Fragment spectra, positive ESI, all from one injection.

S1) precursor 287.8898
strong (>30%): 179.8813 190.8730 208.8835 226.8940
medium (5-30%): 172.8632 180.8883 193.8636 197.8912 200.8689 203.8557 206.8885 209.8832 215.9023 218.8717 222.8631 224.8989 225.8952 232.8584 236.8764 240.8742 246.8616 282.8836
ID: Likely inorganic or metal-containing ion. Retention 12.4 min.

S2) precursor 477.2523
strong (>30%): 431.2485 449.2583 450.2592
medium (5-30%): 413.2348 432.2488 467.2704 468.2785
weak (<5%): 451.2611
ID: Neutral losses: CO to 449.2583, CH2O2 to 431.2485, CH2O2 + H2O to 413.2348. Formula: undetermined. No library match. Retention 5.9 min.

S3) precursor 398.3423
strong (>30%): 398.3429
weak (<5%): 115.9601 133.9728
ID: The ion is C27H44NO+. This scan alone may not settle the call. Retention 5.0 min.

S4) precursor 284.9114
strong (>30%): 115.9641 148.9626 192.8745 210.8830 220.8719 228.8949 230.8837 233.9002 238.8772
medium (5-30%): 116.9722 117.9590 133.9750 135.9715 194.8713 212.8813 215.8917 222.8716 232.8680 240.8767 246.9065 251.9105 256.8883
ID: Likely inorganic or metal-containing ion. Retention 11.2 min.

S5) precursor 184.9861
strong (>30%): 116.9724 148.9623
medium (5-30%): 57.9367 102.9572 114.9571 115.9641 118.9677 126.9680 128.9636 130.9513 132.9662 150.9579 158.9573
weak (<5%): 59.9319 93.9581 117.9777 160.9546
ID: Likely inorganic or metal-containing ion. Retention 12.2 min.

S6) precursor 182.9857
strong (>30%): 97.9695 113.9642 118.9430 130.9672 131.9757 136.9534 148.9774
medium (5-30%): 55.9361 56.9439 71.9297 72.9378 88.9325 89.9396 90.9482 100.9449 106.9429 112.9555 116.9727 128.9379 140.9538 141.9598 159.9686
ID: Likely inorganic or metal-containing ion. Retention 12.4 min.

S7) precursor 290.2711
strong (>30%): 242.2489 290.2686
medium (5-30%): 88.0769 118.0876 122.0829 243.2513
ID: Ion C16H36NO3+, likely [M+H]+ of C16H35NO3; structure open. Likely class: Organonitrogen compounds. Retention 5.4 min.
Chance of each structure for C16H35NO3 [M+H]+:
- 0.46 N,N-bis(2-hydroxyethyl)dodecan-1-amine oxide, CCCCCCCCCCCC[N+]([O-])(CCO)CCO
- 0.54 something else
Peak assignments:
- 290.2686 precursor
- 242.2489 C15H32NO+ (CH4O2 lost)
- 118.0876 C5H12NO2+
- 88.0769 C4H10NO+

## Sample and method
Organism or sample type: Homo sapiens
Instrument: impact
This injection: treatment: surgery (ileocolonic resection or colectomy); material: feces; clinical group: Crohn's disease
Study: SEED Grants - IBD Fecal
MassIVE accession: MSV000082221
